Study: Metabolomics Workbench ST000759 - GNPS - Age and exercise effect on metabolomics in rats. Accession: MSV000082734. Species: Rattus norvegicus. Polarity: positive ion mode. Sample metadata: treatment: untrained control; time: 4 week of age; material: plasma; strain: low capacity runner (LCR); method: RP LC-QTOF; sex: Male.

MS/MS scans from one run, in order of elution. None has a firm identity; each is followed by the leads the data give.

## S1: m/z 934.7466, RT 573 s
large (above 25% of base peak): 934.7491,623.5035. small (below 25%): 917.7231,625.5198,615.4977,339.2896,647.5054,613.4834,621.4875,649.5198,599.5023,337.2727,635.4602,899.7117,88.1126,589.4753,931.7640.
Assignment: Ion C59H100NO7+, likely [M+NH4]+ of C59H96O7; structure open. Likely class: Glycerolipids. Confidence 0.89.
Peak formulas, by exact mass: 934.7491: C59H100NO7+ precursor; 917.7231: C59H97O7+ (loss of NH3); 649.5198: C43H69O4+; 647.5054: C43H67O4+; 625.5198: C41H69O4+; 623.5035: C41H67O4+; 621.4875: C41H65O4+; 615.4977: C39H67O5+; 613.4834: C39H65O5+; 339.2896: C21H39O3+

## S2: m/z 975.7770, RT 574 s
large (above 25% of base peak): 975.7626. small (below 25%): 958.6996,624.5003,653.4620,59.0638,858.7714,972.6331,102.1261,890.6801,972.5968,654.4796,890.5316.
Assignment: Best ion formula, uncertain: C61H103N2O7+. This ion alone may not settle the call.

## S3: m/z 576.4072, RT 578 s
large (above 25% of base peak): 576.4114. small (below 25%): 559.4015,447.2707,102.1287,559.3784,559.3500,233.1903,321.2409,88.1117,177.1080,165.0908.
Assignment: Small ions: 102.1287 C6H16N+, 88.1117 C5H14N+. No confident formula. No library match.

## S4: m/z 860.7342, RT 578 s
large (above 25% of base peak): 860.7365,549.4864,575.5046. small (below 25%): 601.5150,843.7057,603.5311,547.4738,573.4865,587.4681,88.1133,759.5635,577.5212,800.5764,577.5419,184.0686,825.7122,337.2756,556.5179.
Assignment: Best ion formula, uncertain: C53H98NO7+.
Peak formulas, by exact mass: 860.7365: C53H98NO7+ precursor; 843.7057: C53H95O7+ (loss of NH3); 603.5311: C39H71O4+; 587.4681: C37H63O5+; 577.5212: C37H69O4+; 575.5046: C37H67O4+; 573.4865: C37H65O4+; 549.4864: C35H65O4+; 547.4738: C35H63O4+

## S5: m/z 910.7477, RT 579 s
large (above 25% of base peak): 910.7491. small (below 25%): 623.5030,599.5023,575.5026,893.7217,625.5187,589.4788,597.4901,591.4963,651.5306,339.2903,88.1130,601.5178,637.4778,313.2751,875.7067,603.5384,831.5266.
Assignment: Ion C57H100NO7+, likely [M+NH4]+ of C57H96O7; structure open. Likely class: Glycerolipids. Confidence 0.91.
Peak formulas, by exact mass: 910.7491: C57H100NO7+ precursor; 893.7217: C57H97O7+ (loss of NH3); 625.5187: C41H69O4+; 623.5030: C41H67O4+; 601.5178: C39H69O4+; 599.5023: C39H67O4+; 597.4901: C39H65O4+; 591.4963: C37H67O5+; 575.5026: C37H67O4+; 339.2903: C21H39O3+; 313.2751: C19H37O3+

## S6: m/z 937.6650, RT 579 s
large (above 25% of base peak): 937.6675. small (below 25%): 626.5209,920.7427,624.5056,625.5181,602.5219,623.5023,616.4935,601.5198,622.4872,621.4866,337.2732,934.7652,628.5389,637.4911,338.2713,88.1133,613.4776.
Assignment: Best ion formula, uncertain: C59H94KO6+.
Peak formulas, by exact mass: 937.6675: C59H94KO6+ precursor; 601.5198: C39H69O4+; 337.2732: C21H37O3+

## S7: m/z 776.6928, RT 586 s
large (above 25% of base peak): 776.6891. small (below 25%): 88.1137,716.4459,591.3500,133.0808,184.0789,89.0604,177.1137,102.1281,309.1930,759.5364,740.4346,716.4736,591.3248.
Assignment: Small ions: 102.1281 C6H16N+, 89.0604 C4H9O2+. No confident formula. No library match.

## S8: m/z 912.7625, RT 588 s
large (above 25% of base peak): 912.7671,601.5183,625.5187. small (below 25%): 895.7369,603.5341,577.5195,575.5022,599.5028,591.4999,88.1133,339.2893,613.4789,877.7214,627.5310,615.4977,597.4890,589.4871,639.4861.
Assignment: Best ion formula, uncertain: C57H102NO7+.
Peak formulas, by exact mass: 912.7671: C57H102NO7+ precursor; 895.7369: C57H99O7+ (loss of NH3); 625.5187: C41H69O4+; 603.5341: C39H71O4+; 601.5183: C39H69O4+; 599.5028: C39H67O4+; 591.4999: C37H67O5+; 577.5195: C37H69O4+; 575.5022: C37H67O4+; 339.2893: C21H39O3+

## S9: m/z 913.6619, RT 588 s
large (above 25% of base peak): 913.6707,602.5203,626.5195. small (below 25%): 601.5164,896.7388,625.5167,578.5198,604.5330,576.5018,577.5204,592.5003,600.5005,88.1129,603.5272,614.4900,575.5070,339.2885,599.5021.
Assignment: Best ion formula, uncertain: C57H94KO6+.
Peak formulas, by exact mass: 913.6707: C57H94KO6+ precursor; 603.5272: C41H72K+; 577.5204: C37H69O4+; 575.5070: C37H67O4+; 339.2885: C21H39O3+

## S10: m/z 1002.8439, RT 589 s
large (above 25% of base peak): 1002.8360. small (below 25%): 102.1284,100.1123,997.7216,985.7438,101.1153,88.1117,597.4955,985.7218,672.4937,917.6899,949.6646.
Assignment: Small ions: 102.1284 C6H16N+, 100.1123 C6H14N+, 88.1117 C5H14N+. No confident formula. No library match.

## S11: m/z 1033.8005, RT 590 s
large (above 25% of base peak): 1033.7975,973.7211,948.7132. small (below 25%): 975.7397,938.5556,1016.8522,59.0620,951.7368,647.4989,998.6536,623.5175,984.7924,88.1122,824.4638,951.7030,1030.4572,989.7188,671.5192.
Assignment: Best ion formula, uncertain: C67H105N2O6+. This ion alone may not settle the call. Confidence 0.87.
Peak formulas, by exact mass: 1033.7975: C67H105N2O6+ precursor; 975.7397: C65H99O6+ (loss of C2H6N2); 951.7368: C65H95N2O3+ (loss of C2H10O3); 948.7132: C62H94NO6+ (loss of C5H11N)

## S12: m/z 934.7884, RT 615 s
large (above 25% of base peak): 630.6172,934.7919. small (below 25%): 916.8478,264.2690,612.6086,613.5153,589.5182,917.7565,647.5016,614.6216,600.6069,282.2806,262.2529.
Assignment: Best ion formula, uncertain: C60H104NO6+. Confidence 0.89.
Peak formulas, by exact mass: 934.7919: C60H104NO6+ precursor; 630.6172: C42H80NO2+; 613.5153: C40H69O4+; 612.6086: C42H78NO+; 589.5182: C38H69O4+; 264.2690: C18H34N+

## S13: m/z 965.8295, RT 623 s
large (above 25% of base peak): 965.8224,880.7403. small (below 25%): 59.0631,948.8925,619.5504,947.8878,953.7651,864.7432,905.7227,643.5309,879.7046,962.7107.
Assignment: Best ion formula, uncertain: C61H109N2O6+. This ion alone may not settle the call. Confidence 0.86.
Peak formulas, by exact mass: 965.8224: C61H109N2O6+ precursor; 880.7403: C56H98NO6+ (loss of C5H11N)

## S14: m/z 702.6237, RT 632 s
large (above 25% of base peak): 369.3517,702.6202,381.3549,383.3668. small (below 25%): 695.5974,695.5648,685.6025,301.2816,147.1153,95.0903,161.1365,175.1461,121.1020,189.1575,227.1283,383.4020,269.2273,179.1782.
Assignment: Likely SE 28:1/20:5, CCC=CCC=CCC=CCC=CCC=CCCCC(=O)OC1CCC2(C)C(=CCC3C2CCC2(C)C(C(C)CCC(C)C(C)C)CCC32)C1 or a close isomer (C48H76O2, [M+NH4]+). This scan alone may not settle the call. Confidence 0.74.
Candidates for C48H76O2 [M+NH4]+, with the chance of each: SE 28:1/20:5, CCC=CCC=CCC=CCC=CCC=CCCCC(=O)OC1CCC2(C)C(=CCC3C2CCC2(C)C(C(C)CCC(C)C(C)C)CCC32)C1 (0.40); none of these (0.60)
Peak formulas, by exact mass: 702.6202: C48H80NO2+ precursor; 383.3668: C28H47+; 381.3549: C28H45+; 369.3517: C27H45+

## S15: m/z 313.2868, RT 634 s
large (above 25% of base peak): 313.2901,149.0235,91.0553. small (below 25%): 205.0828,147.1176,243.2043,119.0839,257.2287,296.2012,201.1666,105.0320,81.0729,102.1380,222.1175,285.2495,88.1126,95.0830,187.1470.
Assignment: Small ions: 91.0553 C7H7+, 88.1126 C5H14N+. No confident formula. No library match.
